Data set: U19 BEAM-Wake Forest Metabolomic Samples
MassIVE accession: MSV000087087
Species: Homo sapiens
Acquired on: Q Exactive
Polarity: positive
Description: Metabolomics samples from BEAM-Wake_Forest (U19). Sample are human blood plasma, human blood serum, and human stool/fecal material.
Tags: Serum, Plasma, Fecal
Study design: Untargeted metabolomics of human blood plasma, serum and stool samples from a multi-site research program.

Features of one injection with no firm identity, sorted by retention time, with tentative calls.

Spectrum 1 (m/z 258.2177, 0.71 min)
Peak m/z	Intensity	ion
62.9821	45
74.0967	999	C4H12N+
75.1001	53
80.9481	58
82.9450	66
104.1070	42	C5H14NO+
118.9430	68
128.9512	160
143.0317	47
146.9619	51
154.9693	221
158.9619	49
164.9303	43
189.9928	42
Result: Ion C13H28N3O2+, likely [M+H]+ of C13H27N3O2; structure open. A better scan would help confirm this.
Ranked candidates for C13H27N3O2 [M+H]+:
- 0.24 N-[4-[3-(propanoylamino)propylamino]butyl]propanamide, CCC(=O)NCCCCNCCCNC(=O)CC
- 0.76 none of these

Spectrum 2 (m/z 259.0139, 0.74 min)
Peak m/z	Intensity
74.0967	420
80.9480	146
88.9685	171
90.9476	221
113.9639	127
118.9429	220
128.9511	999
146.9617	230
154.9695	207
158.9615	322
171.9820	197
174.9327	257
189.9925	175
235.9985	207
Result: Reads as inorganic or metal-containing ion.

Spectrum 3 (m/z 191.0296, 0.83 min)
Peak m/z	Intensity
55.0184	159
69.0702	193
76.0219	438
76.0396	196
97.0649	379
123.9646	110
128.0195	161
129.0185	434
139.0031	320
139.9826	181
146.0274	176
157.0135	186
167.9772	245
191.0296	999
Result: Fragments with one fitting formula: 76.0396 C2H6NO2+. No confident formula. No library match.

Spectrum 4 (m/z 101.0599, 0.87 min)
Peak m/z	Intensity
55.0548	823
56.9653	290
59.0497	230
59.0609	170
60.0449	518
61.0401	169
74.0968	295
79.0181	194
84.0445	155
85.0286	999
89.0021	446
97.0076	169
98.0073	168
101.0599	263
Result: Ion formula C5H9O2+; adduct and structure open. Possibly formed in the source.

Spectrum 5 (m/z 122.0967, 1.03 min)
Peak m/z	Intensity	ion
61.0401	94
70.0129	36
79.0181	69
79.0544	30	C6H7+ (loss of C2H5N)
82.0140	23
88.0233	31
95.0492	53
95.0605	22
95.0857	30	C7H11+ (loss of HCN)
97.0078	21
100.0244	33
105.0701	199	C8H9+ (loss of NH3)
107.0731	127	C7H9N+•
122.0967	999	C8H12N+ precursor
Result: Ion formula probably C8H12N+. A better scan would help confirm this.

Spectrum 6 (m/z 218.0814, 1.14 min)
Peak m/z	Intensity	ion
82.9450	197
85.0285	78	C4H5O2+
93.0701	88	C7H9+
128.9510	203
135.0809	99	C9H11O+ (loss of C3HNO2)
156.0811	999	C11H10N+ (loss of CH2O3)
157.0845	117
163.0754	116	C10H11O2+ (loss of C2HNO)
176.9722	283
177.9674	95
182.0605	260	C12H8NO+ (loss of 2 H2O)
200.0713	160	C12H10NO2+ (loss of H2O)
200.1286	256
218.0818	377	C12H12NO3+ precursor
Result: Ion formula probably C12H12NO3+.

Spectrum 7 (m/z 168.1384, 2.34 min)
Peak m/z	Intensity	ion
69.0703	120	C5H9+ (loss of C5H9NO)
81.0701	387	C6H9+ (loss of C4H9NO)
84.9599	193
109.0650	999	C7H9O+ (loss of C3H9N)
111.0443	373
123.0807	519	C8H11O+ (loss of C2H7N)
124.1125	101	C8H14N+ (loss of C2H4O)
125.1077	160
126.0917	288	C7H12NO+ (loss of C3H6)
127.0758	199
128.0197	207
146.0301	130
151.0755	209
168.1385	336	C10H18NO+ precursor
Result: Ion C10H18NO+, likely [M+H]+ of C10H17NO; structure open.

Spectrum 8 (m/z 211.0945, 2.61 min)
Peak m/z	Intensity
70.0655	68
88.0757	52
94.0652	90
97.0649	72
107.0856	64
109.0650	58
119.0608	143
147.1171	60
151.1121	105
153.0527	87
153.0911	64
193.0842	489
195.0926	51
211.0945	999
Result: Neutral losses: H2O to 193.0842. Fragments with one fitting formula: 119.0608 C7H7N2+, 97.0649 C6H9O+, 94.0652 C6H8N+, 88.0757 C4H10NO+, 70.0655 C4H8N+. Formula candidates: C7H11N6O2+ 0.15. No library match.

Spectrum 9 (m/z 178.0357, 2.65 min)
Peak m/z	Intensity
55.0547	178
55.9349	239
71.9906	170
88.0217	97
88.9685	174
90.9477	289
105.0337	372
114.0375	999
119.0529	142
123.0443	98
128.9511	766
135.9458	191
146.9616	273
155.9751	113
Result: Tentatively sulforaphane, C[S+]([O-])CCCCN=C=S (C6H11NOS2, [M+H]+). Much of the strong signal is not assigned to this ion.

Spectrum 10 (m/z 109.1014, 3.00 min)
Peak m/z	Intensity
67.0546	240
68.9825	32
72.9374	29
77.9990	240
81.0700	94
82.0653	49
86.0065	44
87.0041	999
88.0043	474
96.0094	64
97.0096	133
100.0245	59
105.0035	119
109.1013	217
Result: Ion formula C8H13+; adduct and structure open. A better scan would help confirm this. Much of the strong signal is not assigned to this ion.

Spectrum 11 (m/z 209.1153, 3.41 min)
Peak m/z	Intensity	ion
84.9598	61
85.0648	77	C5H9O+
107.0857	138	C8H11+
109.0651	142	C7H9O+
113.0598	55	C6H9O2+ (loss of C4H9NaO)
135.0807	266	C9H11O+ (loss of CH7NaO2)
135.1174	75	C10H15+ (loss of H3NaO3)
149.0964	171	C10H13O+ (loss of H5NaO2)
151.1121	114	C10H15O+ (loss of H3NaO2)
163.1117	212
163.1229	92
181.0862	123
191.1054	176	C10H16NaO2+ (loss of H2O)
209.1153	999	C10H18NaO3+ precursor
Result: Ion formula probably C10H18NaO3+. The call may need more than this one scan.

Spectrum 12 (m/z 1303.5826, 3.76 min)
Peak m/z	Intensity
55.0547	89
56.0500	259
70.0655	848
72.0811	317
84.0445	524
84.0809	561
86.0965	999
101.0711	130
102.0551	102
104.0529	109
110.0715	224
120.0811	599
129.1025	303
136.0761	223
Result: Fragments with one fitting formula: 136.0761 C8H10NO+, 129.1025 C6H13N2O+, 120.0811 C8H10N+, 110.0715 C5H8N3+, 102.0551 C4H8NO2+, 101.0711 C4H9N2O+, 86.0965 C5H12N+, 84.0809 C5H10N+, 84.0445 C4H6NO+, 72.0811 C4H10N+, 70.0655 C4H8N+, 56.0500 C3H6N+, 55.0547 C4H7+. No confident formula. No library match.

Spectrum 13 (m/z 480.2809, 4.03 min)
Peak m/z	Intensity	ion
57.0704	274	C4H9+
59.0497	84	C3H7O+
69.0702	92	C5H9+
83.0856	140	C6H11+
85.0285	85	C4H5O2+
89.0598	79	C4H9O2+
91.8896	91
143.1070	556	C8H15O2+
185.1540	635	C11H21O2+
223.2059	92	C15H27O+
229.1437	89	C12H21O4+
241.2163	999	C15H29O2+
242.2201	153
269.2112	160	C16H29O3+
Result: Ion C22H42NO10+, likely [M+NH4]+ of C22H38O10; structure open.

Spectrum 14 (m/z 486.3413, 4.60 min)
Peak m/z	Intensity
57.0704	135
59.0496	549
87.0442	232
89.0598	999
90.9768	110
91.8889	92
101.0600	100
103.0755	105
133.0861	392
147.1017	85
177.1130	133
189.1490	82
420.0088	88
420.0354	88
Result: Fragments with one fitting formula: 147.1017 C7H15O3+, 133.0861 C6H13O3+, 103.0755 C5H11O2+, 101.0600 C5H9O2+, 89.0598 C4H9O2+, 87.0442 C4H7O2+, 59.0496 C3H7O+, 57.0704 C4H9+. No confident formula. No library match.

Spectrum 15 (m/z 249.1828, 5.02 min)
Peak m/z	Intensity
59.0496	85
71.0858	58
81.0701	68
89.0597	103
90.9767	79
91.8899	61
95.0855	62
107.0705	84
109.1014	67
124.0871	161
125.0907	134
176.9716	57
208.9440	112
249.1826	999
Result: Ion formula C14H26NaO2+; adduct and structure open. Another ion of the same compound would help confirm this.
